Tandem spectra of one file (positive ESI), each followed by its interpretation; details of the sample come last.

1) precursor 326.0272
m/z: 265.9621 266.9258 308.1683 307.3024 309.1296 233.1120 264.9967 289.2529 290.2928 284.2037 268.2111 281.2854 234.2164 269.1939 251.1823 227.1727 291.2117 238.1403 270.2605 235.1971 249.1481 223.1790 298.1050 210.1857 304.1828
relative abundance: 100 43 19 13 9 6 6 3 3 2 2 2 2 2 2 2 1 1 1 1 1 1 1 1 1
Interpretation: Reads as inorganic or metal-containing ion. Retention time: 4500 s.

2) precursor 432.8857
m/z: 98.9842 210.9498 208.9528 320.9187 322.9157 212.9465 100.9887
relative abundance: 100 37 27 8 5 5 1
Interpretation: Reads as inorganic or metal-containing ion. Retention time: 4503 s.

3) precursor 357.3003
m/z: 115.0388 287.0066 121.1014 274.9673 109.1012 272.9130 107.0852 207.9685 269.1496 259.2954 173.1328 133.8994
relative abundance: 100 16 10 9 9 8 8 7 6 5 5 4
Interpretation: Ion C21H41O4+, likely [M+H]+ of C21H40O4; structure open. Class: Fatty Acyls. Retention time: 4504 s.
Fragment ions: 107.0852 = C8H11+; 109.1012 = C8H13+; 115.0388 = C5H7O3+; 121.1014 = C9H13+; 173.1328 = C13H17+ (loss of C8H24O4)
Ranked candidates for C21H40O4 [M+H]+: 5-hexadecoxy-5-oxopentanoic acid, CCCCCCCCCCCCCCCCOC(=O)CCCC(=O)O (0.06); bis(2-ethylhexyl) pentanedioate, CCCCC(CC)COC(=O)CCCC(=O)OCC(CC)CCCC (0.06); other (0.88)

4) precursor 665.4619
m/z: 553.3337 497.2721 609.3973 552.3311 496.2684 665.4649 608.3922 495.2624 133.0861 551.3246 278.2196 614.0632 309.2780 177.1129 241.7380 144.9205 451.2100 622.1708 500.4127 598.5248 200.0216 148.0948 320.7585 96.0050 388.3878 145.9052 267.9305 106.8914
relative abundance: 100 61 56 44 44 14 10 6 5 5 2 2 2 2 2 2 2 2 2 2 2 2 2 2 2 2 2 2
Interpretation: Neutral losses: C4H8 to 609.3973. Fragments with one fitting formula: 133.0861 C6H13O3+. Retention time: 4519 s.

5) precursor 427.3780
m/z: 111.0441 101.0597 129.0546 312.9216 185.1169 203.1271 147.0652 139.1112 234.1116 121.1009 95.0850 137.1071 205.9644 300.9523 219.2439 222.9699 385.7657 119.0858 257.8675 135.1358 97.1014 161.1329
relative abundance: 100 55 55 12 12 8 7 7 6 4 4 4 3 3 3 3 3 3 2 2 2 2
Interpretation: Ion C26H51O4+, likely [M+H]+ of C26H50O4; structure open. Class: Fatty Acyls. Retention time: 4520 s.
Fragment ions: 95.0850 = C7H11+; 101.0597 = C5H9O2+; 111.0441 = C6H7O2+; 121.1009 = C9H13+; 129.0546 = C6H9O3+; 139.1112 = C9H15O+; 147.0652 = C6H11O4+; 185.1169 = C10H17O3+; 203.1271 = C10H19O4+
Ranked candidates for C26H50O4 [M+H]+: bis(8-methylnonyl) hexanedioate, CC(C)CCCCCCCOC(=O)CCCCC(=O)OCCCCCCCC(C)C (0.21); didecyl hexanedioate, CCCCCCCCCCOC(=O)CCCCC(=O)OCCCCCCCCCC (0.08); bis(5-methyl-2-propan-2-ylhexyl) hexanedioate, CC(C)CCC(COC(=O)CCCCC(=O)OCC(CCC(C)C)C(C)C)C(C)C (0.03); other (0.68)

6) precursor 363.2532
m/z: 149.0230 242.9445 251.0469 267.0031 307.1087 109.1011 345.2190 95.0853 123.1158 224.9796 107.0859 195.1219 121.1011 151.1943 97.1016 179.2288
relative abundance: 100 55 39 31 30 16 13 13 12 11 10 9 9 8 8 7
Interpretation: Ion formula probably C22H35O4+. Retention time: 4522 s.

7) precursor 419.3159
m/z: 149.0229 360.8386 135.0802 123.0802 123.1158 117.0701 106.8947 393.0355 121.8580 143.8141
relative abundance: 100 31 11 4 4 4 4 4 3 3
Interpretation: Ion C26H43O4+, likely [M+H]+ of C26H42O4; structure open. Class: Benzene and substituted derivatives. Retention time: 4525 s.
Fragment ions: 117.0701 = C9H9+; 123.0802 = C8H11O+; 135.0802 = C9H11O+; 149.0229 = C8H5O3+
Ranked candidates for C26H42O4 [M+H]+: Diisononyl phthalate, CC(C)CCCCCCOC(=O)c1ccccc1C(=O)OCCCCCCC(C)C (0.30); Dinonyl phthalate, CCCCCCCCCOC(=O)c1ccccc1C(=O)OCCCCCCCCC (0.03); Octyl decyl phthalate, CCCCCCCCCCOC(=O)c1ccccc1C(=O)OCCCCCCCC (0.03); other (0.64)

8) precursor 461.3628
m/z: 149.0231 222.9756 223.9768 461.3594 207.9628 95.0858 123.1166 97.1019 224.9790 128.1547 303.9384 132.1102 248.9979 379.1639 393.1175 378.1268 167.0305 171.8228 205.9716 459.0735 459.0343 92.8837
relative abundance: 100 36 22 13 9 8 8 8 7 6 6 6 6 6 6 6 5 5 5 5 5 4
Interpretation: Ion C29H49O4+, likely [M+H]+ of C29H48O4; structure open. Class: Benzene and substituted derivatives. A better scan would help confirm this. Retention time: 4527 s.
Fragment ions: 95.0858 = C7H11+; 97.1019 = C7H13+; 123.1166 = C9H15+; 149.0231 = C8H5O3+; 461.3594 = precursor
Ranked candidates for C29H48O4 [M+H]+: 1-O-decyl 2-O-undecyl benzene-1,2-dicarboxylate, CCCCCCCCCCCOC(=O)c1ccccc1C(=O)OCCCCCCCCCC (0.12); 2-henicosoxycarbonylbenzoic acid, CCCCCCCCCCCCCCCCCCCCCOC(=O)c1ccccc1C(=O)O (0.04); 1-O-octyl 2-O-tridecyl benzene-1,2-dicarboxylate, CCCCCCCCCCCCCOC(=O)c1ccccc1C(=O)OCCCCCCCC (0.03); other (0.81)

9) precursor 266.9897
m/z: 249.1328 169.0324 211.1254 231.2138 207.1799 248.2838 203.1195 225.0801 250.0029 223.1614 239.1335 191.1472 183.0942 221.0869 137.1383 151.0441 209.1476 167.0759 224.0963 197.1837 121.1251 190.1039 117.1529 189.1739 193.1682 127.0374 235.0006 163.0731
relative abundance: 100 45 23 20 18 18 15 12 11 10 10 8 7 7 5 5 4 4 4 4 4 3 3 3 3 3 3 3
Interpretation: Reads as inorganic or metal-containing ion. A better scan would help confirm this. Retention time: 4534 s.

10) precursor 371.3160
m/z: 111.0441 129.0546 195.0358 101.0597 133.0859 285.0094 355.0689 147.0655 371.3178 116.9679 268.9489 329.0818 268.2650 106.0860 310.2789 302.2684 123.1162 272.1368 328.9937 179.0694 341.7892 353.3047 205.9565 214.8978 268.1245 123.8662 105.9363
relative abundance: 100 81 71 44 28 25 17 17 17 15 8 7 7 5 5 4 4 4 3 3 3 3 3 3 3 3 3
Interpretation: [M+H]+ of C22H42O4; a weak lead is Di(2-ethylhexyl) adipate, CCCCC(CC)COC(=O)CCCCC(=O)OCC(CC)CCCC or something close to it. Class: Fatty Acyls. Retention time: 4554 s.
Fragment ions: 101.0597 = C5H9O2+; 111.0441 = C6H7O2+; 129.0546 = C6H9O3+; 147.0655 = C6H11O4+; 371.3178 = precursor
Ranked candidates for C22H42O4 [M+H]+: Di(2-ethylhexyl) adipate, CCCCC(CC)COC(=O)CCCCC(=O)OCC(CC)CCCC (0.38); Dioctyl adipate, CCCCCCCCOC(=O)CCCCC(=O)OCCCCCCCC (0.05); other (0.57)

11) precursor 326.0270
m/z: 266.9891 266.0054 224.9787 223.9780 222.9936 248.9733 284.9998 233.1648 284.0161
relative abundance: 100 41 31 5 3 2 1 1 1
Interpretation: Reads as inorganic or metal-containing ion. A better scan would help confirm this. Retention time: 4564 s.

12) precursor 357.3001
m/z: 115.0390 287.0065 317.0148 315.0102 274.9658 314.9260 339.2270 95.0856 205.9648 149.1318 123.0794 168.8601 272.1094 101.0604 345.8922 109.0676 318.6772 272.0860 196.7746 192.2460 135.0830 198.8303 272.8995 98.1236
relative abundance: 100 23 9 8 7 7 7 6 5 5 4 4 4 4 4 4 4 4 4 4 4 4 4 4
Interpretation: Ion C21H41O4+, likely [M+H]+ of C21H40O4; structure open. Class: Fatty Acyls. Retention time: 4566 s.
Fragment ions: 95.0856 = C7H11+; 101.0604 = C5H9O2+; 115.0390 = C5H7O3+; 149.1318 = C11H17+

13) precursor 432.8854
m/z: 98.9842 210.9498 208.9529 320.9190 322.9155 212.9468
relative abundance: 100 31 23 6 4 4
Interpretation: Reads as inorganic or metal-containing ion. Retention time: 4567 s.

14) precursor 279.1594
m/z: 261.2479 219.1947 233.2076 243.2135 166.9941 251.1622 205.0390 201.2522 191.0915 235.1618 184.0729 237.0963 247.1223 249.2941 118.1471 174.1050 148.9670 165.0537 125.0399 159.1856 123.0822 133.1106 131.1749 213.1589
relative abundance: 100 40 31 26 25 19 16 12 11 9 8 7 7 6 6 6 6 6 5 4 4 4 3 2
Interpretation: Composition C16H23O4+; not identified further. A better scan would help confirm this. Much of the strong signal is not assigned to this ion. Retention time: 4576 s.

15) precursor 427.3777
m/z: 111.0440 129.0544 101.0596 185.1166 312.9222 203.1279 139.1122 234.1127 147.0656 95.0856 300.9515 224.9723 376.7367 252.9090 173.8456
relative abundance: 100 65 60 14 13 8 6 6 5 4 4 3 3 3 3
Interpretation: Ion C26H51O4+, likely [M+H]+ of C26H50O4; structure open. Retention time: 4585 s.
Fragment ions: 95.0856 = C7H11+; 101.0596 = C5H9O2+; 111.0440 = C6H7O2+; 129.0544 = C6H9O3+; 139.1122 = C9H15O+; 147.0656 = C6H11O4+; 185.1166 = C10H17O3+; 203.1279 = C10H19O4+
Ranked candidates for C26H50O4 [M+H]+: bis(8-methylnonyl) hexanedioate, CC(C)CCCCCCCOC(=O)CCCCC(=O)OCCCCCCCC(C)C (0.21); didecyl hexanedioate, CCCCCCCCCCOC(=O)CCCCC(=O)OCCCCCCCCCC (0.08); bis(5-methyl-2-propan-2-ylhexyl) hexanedioate, CC(C)CCC(COC(=O)CCCCC(=O)OCC(CCC(C)C)C(C)C)C(C)C (0.03); other (0.68)

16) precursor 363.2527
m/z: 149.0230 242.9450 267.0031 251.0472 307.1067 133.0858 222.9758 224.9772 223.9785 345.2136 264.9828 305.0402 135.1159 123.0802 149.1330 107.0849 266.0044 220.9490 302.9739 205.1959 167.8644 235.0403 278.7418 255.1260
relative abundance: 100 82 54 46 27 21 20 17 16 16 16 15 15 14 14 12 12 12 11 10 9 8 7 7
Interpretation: [M+H]+ of C22H34O4; a weak lead is Diheptyl phthalate, CCCCCCCOC(=O)c1ccccc1C(=O)OCCCCCCC or something close to it. Retention time: 4586 s.

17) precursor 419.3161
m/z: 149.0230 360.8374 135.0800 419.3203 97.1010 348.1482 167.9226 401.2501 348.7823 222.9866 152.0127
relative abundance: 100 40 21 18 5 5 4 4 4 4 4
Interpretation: Ion C26H43O4+, likely [M+H]+ of C26H42O4; structure open. Retention time: 4590 s.
Fragment ions: 97.1010 = C7H13+; 135.0800 = C9H11O+; 149.0230 = C8H5O3+; 419.3203 = precursor
Ranked candidates for C26H42O4 [M+H]+: Diisononyl phthalate, CC(C)CCCCCCOC(=O)c1ccccc1C(=O)OCCCCCCC(C)C (0.30); Octyl decyl phthalate, CCCCCCCCCCOC(=O)c1ccccc1C(=O)OCCCCCCCC (0.04); other (0.66)

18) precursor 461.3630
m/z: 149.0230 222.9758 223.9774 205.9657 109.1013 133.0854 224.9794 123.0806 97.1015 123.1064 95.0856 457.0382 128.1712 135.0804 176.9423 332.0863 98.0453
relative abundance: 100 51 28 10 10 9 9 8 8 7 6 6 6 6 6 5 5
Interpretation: Fragments with one fitting formula: 135.0804 C9H11O+, 123.0806 C8H11O+, 109.1013 C8H13+, 97.1015 C7H13+, 95.0856 C7H11+. Retention time: 4591 s.

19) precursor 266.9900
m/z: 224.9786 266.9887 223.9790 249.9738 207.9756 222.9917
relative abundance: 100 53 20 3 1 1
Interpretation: Reads as inorganic or metal-containing ion. Retention time: 4598 s.

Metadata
Source: Homo sapiens
Mass spectrometer: LTQ Orbitrap Velos
Extract: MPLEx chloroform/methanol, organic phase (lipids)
Material: cultured lung cells, lipid extract
Method: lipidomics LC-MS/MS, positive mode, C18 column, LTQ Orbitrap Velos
Strain: Calu-3
Treatment: mock infection
Time: 0 h
Title: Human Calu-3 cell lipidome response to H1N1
Keywords: omics, lipidomics, H7N9
Accession: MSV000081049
